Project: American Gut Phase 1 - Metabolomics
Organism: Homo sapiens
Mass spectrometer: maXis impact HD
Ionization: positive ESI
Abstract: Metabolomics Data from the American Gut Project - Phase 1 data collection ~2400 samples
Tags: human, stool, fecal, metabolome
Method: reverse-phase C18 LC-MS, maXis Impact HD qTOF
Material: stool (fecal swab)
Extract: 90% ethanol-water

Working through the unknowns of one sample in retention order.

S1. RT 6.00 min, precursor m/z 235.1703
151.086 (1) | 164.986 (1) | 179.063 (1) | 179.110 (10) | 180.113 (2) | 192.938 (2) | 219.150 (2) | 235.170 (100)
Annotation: The ion is C15H23O2+. A better scan would help confirm this.

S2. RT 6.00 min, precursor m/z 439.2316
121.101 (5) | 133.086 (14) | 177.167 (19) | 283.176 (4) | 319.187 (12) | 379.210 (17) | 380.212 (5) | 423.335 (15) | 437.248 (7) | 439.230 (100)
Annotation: Best ion formula, uncertain: C21H36NaO8+. A better scan would help confirm this.

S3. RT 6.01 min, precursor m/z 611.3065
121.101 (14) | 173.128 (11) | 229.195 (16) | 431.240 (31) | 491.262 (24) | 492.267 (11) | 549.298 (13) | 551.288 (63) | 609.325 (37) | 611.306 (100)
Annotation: Best ion formula, uncertain: C29H48NaO12+. A better scan would help confirm this.

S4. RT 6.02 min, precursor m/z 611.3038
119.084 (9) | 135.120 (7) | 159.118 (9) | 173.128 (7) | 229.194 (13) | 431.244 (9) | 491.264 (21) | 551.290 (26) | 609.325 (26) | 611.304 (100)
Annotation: Best ion formula, uncertain: C29H48NaO12+. A better scan would help confirm this.

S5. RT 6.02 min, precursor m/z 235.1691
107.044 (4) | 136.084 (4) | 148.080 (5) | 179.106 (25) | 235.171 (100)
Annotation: Ion C15H23O2+, likely [M+H]+ of C15H22O2; structure open. (p = 0.89).
Peak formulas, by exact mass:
- 179.106 = C11H15O2+ (loss of C4H8)
- 235.171 = precursor

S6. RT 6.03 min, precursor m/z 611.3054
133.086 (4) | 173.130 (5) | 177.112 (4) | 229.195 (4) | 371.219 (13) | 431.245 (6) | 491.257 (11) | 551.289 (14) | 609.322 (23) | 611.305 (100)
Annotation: Best ion formula, uncertain: C29H48NaO12+. A better scan would help confirm this.

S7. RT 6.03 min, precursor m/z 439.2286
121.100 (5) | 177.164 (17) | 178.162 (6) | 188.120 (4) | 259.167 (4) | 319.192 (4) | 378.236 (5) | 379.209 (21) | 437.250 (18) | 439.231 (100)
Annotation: Best ion formula, uncertain: C21H36NaO8+. A better scan would help confirm this.

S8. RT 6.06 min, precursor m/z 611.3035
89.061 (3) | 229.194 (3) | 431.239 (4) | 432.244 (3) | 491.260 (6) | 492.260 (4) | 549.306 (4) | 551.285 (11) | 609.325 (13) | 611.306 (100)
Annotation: Best ion formula, uncertain: C29H48NaO12+. A better scan would help confirm this.

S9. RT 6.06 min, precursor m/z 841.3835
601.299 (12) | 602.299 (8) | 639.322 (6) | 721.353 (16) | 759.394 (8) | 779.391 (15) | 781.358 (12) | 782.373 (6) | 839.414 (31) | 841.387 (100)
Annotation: Best ion formula, uncertain: C39H62NaO18+. This ion alone may not settle the call.

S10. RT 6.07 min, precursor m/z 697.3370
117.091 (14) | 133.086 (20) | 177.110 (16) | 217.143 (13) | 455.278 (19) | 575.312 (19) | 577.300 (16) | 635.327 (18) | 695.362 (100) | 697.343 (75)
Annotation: Best ion formula, uncertain: C33H54NaO14+. A better scan would help confirm this.

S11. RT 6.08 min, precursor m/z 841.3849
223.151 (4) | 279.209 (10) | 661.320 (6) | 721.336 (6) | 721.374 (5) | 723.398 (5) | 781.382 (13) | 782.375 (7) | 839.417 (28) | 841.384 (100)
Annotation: Best ion formula, uncertain: C39H62NaO18+. This ion alone may not settle the call.

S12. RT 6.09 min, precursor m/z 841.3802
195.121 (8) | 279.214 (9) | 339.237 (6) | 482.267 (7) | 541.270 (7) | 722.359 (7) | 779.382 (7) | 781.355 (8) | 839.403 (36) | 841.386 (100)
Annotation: Best ion formula, uncertain: C39H62NaO18+. This ion alone may not settle the call.

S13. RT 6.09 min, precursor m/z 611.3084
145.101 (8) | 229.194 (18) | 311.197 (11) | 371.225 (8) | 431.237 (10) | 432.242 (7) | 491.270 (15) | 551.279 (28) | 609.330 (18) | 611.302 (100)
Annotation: Low-mass fragments fit 145.101 C11H13+.

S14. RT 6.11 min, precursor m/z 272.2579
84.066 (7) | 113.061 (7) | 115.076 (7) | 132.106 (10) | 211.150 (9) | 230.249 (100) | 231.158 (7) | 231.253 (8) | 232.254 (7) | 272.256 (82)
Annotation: The ion is C16H34NO2+. A better scan would help confirm this.

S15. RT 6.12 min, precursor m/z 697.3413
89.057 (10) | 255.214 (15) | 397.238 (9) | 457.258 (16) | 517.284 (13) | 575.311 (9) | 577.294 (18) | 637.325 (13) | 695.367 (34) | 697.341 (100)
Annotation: Best ion formula, uncertain: C33H54NaO14+. A better scan would help confirm this.

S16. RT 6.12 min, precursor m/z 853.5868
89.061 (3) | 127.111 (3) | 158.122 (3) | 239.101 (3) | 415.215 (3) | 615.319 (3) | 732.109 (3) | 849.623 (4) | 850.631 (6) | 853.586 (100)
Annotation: Best ion formula, uncertain: C42H86NaO15+. This ion alone may not settle the call.

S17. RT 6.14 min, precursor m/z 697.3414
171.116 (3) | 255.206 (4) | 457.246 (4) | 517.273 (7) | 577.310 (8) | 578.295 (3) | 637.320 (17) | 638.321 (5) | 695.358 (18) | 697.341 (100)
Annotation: Best ion formula, uncertain: C33H54NaO14+. A better scan would help confirm this.

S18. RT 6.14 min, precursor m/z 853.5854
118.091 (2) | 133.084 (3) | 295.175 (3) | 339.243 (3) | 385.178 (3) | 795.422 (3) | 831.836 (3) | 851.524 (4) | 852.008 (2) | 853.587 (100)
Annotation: The ion is C42H86NaO15+. This ion alone may not settle the call.

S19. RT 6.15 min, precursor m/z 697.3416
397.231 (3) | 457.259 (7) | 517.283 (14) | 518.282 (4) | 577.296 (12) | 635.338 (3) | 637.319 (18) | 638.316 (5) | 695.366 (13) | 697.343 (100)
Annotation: Best ion formula, uncertain: C33H54NaO14+. A better scan would help confirm this. (p = 0.75).
Peak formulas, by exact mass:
- 517.283 = C22H45O13+
- 518.282 = C27H43NaO8+•
- 635.338 = C32H52NaO11+ (loss of CH2O3)
- 637.319 = C31H50NaO12+ (loss of C2H4O2)
- 697.343 = precursor

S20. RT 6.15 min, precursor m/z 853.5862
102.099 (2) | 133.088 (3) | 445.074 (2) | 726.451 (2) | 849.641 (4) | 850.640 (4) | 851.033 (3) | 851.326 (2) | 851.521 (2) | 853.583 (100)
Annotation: Best ion formula, uncertain: C42H86NaO15+. This ion alone may not settle the call.

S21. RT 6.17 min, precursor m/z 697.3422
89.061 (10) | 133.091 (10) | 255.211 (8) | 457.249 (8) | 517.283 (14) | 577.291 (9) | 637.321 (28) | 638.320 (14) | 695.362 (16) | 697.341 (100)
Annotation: Best ion formula, uncertain: C33H54NaO14+. A better scan would help confirm this.

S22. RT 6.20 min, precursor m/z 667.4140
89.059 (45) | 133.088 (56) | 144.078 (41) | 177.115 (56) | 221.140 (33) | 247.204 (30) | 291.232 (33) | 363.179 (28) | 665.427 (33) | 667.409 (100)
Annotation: Low-mass fragments fit 89.059 C4H9O2+.

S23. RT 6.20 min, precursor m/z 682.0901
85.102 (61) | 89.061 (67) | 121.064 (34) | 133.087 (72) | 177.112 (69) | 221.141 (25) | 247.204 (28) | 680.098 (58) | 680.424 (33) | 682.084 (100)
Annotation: Not annotated.

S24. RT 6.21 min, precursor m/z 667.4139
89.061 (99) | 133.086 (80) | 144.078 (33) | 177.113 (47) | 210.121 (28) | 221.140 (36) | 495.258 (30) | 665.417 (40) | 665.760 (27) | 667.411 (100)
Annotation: Unknown.

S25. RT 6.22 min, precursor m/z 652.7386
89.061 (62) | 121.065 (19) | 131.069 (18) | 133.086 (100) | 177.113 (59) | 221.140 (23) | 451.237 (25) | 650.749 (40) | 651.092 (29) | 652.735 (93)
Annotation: Low-mass fragments fit 121.065 C8H9O+.

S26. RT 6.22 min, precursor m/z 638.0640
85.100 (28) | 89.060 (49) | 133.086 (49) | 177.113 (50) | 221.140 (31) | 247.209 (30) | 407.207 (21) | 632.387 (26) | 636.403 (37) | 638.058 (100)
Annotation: Low-mass fragments fit 89.060 C4H9O2+, 85.100 C6H13+.

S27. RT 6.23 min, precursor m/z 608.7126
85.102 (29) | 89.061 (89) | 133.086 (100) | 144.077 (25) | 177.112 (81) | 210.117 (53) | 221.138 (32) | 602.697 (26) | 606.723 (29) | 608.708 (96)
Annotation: Low-mass fragments fit 89.061 C4H9O2+.

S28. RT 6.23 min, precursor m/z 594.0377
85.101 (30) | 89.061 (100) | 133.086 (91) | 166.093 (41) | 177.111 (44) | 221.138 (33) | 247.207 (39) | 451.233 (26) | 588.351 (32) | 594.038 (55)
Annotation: Low-mass fragments fit 89.061 C4H9O2+, 85.101 C6H13+.

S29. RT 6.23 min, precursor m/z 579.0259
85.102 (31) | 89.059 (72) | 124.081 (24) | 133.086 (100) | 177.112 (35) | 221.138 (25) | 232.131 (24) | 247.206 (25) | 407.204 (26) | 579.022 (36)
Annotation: Low-mass fragments fit 89.059 C4H9O2+, 85.102 C6H13+.

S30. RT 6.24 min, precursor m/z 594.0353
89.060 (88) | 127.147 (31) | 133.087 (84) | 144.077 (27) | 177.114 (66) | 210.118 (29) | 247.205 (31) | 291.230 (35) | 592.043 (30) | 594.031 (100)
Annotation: Low-mass fragments fit 127.147 C9H19+, 89.060 C4H9O2+.

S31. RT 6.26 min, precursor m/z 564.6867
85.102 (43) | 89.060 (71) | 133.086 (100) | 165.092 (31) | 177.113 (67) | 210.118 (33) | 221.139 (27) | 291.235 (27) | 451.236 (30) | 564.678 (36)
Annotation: Low-mass fragments fit 89.060 C4H9O2+, 85.102 C6H13+.

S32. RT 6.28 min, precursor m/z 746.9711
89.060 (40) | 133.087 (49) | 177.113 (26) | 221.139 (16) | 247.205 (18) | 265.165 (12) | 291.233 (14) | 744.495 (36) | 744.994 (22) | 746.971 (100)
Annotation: Low-mass fragments fit 89.060 C4H9O2+.

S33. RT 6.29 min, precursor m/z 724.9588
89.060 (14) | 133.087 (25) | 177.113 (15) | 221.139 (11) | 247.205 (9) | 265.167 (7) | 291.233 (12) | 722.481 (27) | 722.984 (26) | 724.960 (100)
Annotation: Low-mass fragments fit 89.060 C4H9O2+.

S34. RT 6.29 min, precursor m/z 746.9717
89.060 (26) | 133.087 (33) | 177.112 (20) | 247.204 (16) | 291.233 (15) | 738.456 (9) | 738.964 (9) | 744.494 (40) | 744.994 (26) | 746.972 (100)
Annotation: Low-mass fragments fit 89.060 C4H9O2+.
